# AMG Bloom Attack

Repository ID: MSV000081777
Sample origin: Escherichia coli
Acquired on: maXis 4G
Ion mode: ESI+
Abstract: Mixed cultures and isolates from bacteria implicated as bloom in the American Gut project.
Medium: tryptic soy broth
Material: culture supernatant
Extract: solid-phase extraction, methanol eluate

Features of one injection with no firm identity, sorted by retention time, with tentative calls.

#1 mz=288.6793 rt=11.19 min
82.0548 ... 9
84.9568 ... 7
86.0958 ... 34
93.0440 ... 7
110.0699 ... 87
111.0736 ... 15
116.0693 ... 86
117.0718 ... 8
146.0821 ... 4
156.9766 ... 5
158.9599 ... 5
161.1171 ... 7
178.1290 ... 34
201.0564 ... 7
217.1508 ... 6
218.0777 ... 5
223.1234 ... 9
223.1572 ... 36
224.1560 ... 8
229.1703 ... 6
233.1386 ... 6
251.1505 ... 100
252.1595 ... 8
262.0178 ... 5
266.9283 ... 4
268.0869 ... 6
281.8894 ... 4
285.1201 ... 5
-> By mass alone: 86.0958 C5H12N+. Commonly read as 86.0958 (leucine or isoleucine immonium), though other structures fit.

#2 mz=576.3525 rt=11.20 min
86.0973 ... 23 "C5H12N+"
110.0710 ... 97 "C5H8N3+"
111.0639 ... 9
136.0746 ... 9 "C8H10NO+"
158.0903 ... 11
178.1403 ... 44
179.1389 ... 21 "C7H19N2O3+"
183.1491 ... 32 "C10H19N2O+"
211.1454 ... 32
221.1118 ... 10
223.1521 ... 30
224.1595 ... 23
229.1667 ... 9
235.1250 ... 15
239.0807 ... 9 "C14H11N2O2+"
251.1511 ... 93
252.1546 ... 25
300.8440 ... 9
325.3200 ... 9 "C20H41N2O+"
326.2067 ... 100
327.2174 ... 19
423.7258 ... 9
459.7407 ... 9
461.2848 ... 30
529.9819 ... 9
540.9449 ... 9
561.9288 ... 9
576.3529 ... 95 "C28H46N7O6+ precursor"
-> Best ion formula, uncertain: C28H46N7O6+.
Structure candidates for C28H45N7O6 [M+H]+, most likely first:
CC(C)CC(NC(=O)C1CCCN1C(=O)C(CC(C)C)NC(=O)C(N)Cc1cnc[nH]1)C(=O)N1CCCC1C(=O)O (12%)
CC(C)CC(N)C(=O)NC(Cc1cnc[nH]1)C(=O)N1CCCC1C(=O)NC(CC(C)C)C(=O)N1CCCC1C(=O)O (in silico) (7%)
CCC(C)C(NC(=O)C1CCCN1C(=O)C(NC(=O)C(N)Cc1cnc[nH]1)C(C)CC)C(=O)N1CCCC1C(=O)O (in silico) (4%)
something else (77%)

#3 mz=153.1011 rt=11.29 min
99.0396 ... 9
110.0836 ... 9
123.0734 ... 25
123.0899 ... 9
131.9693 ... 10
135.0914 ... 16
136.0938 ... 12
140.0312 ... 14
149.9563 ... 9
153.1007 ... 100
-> The ion is C8H13N2O+. A better scan would help confirm this.

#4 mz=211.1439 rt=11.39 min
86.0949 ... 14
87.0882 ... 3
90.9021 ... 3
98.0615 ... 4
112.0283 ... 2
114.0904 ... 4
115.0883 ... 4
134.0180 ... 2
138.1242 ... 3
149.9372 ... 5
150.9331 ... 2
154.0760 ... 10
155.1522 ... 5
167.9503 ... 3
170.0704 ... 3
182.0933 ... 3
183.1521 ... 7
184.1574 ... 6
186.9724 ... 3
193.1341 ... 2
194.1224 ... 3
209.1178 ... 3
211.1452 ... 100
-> Tentatively Cyclo(proline-leucine), CC(C)CC1NC(=O)C2CCCN2C1=O or a related isomer (C11H18N2O2, [M+H]+).

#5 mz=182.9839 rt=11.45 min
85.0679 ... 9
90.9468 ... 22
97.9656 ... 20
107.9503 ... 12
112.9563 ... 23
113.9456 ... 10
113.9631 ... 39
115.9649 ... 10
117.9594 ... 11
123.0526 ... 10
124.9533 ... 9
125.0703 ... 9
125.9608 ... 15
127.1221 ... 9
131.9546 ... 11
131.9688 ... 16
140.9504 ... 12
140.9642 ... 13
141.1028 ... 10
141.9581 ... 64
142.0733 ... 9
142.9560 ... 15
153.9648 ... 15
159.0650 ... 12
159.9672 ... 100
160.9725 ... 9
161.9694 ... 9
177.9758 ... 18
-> Likely inorganic or metal-containing ion. A better scan would help confirm this.

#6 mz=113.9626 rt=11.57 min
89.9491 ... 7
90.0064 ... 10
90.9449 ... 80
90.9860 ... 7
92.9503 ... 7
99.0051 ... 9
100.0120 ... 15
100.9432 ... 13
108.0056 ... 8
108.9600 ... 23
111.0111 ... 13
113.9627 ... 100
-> Likely inorganic or metal-containing ion.

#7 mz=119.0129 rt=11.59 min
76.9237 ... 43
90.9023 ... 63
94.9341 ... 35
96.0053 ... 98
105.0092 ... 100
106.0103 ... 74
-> Likely inorganic or metal-containing ion. A better scan would help confirm this.

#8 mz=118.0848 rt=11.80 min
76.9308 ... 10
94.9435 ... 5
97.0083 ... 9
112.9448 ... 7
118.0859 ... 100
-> Likely inorganic or metal-containing ion. A better scan would help confirm this.

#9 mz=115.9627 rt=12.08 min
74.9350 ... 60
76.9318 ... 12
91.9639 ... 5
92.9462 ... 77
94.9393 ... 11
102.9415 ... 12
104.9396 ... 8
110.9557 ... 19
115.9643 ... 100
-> Likely inorganic or metal-containing ion.

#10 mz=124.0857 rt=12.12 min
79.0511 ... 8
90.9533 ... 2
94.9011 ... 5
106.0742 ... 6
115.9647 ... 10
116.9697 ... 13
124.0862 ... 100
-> The ion is C6H10N3+. A better scan would help confirm this.

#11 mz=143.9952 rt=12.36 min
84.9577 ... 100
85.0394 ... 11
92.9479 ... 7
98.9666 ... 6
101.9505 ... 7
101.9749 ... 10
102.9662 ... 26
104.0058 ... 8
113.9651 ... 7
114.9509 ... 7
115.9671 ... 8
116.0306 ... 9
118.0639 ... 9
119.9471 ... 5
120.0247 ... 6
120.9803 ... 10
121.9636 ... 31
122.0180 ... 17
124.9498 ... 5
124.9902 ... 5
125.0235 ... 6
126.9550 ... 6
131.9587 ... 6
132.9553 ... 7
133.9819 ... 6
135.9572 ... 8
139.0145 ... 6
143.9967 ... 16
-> Likely inorganic or metal-containing ion. A better scan would help confirm this.

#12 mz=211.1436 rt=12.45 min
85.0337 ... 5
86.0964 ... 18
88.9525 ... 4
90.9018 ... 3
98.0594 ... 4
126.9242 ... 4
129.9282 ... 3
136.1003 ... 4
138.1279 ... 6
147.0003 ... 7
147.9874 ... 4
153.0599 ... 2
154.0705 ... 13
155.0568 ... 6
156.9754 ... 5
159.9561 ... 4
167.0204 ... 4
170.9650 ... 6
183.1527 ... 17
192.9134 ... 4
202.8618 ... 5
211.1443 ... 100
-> Best ion formula, uncertain: C11H19N2O2+.

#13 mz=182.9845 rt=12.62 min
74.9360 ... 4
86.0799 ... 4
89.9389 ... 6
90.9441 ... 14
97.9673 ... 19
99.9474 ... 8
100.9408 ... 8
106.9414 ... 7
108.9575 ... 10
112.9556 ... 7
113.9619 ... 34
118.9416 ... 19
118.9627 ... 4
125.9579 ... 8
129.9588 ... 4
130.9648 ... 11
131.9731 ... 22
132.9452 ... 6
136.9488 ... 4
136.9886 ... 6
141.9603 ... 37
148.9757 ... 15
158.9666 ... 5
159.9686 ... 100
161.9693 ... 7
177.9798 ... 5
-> Likely inorganic or metal-containing ion.

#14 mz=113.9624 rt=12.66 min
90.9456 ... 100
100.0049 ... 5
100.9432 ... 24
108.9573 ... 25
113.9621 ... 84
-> Likely inorganic or metal-containing ion. A better scan would help confirm this.

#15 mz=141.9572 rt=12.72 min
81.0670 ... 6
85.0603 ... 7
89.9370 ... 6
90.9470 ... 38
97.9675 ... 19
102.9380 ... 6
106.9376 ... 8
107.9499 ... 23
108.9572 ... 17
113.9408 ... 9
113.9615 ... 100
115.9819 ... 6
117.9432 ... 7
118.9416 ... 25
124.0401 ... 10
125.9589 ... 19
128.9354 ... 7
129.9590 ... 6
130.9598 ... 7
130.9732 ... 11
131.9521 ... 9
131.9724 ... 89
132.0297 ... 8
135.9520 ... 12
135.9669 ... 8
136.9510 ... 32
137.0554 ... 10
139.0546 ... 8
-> Likely inorganic or metal-containing ion. A better scan would help confirm this.

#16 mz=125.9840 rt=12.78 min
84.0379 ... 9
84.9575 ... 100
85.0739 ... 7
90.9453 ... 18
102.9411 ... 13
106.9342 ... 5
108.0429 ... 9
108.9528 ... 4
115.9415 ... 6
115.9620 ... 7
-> Likely inorganic or metal-containing ion. A better scan would help confirm this.

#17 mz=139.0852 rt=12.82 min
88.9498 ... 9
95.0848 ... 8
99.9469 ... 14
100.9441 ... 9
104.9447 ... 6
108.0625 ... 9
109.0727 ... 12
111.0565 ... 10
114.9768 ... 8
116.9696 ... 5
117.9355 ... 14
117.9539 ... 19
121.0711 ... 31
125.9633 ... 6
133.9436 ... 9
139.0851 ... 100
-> Best ion formula, uncertain: C7H11N2O+. A better scan would help confirm this.

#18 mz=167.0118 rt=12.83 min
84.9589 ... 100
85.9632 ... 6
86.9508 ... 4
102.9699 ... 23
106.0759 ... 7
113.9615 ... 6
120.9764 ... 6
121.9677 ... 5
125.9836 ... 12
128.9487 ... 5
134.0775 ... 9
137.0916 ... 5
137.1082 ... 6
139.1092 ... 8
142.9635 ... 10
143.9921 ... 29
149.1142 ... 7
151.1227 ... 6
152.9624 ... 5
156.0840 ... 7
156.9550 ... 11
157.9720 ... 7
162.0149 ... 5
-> Likely inorganic or metal-containing ion.

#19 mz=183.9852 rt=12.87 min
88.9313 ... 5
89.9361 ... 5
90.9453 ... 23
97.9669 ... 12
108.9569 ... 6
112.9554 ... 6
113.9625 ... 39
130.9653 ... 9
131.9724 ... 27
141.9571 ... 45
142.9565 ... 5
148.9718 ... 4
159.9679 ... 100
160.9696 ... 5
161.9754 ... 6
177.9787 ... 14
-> Likely inorganic or metal-containing ion.

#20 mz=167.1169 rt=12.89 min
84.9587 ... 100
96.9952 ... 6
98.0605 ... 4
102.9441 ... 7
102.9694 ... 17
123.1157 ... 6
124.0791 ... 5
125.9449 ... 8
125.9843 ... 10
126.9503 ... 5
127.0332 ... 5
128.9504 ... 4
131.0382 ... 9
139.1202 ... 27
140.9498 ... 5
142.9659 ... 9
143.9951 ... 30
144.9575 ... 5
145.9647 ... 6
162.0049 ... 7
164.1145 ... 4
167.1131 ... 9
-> Best ion formula, uncertain: C9H15N2O+. A better scan would help confirm this. Some main peaks are unassigned, so the spectrum may be mixed.
